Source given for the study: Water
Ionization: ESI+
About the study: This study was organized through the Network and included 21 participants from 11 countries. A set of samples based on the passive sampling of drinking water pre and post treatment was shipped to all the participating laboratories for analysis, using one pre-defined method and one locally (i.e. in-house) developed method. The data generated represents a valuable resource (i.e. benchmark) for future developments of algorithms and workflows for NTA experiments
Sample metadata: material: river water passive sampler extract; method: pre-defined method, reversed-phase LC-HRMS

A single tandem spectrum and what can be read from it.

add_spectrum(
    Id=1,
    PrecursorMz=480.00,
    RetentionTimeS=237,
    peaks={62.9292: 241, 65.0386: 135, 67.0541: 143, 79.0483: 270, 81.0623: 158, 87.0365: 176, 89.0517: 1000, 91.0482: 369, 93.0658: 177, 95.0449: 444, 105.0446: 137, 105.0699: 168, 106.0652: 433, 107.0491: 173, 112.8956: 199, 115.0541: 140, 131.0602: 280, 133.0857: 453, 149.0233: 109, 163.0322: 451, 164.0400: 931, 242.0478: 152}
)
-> Reads as inorganic or metal-containing ion. A better scan would help confirm this.
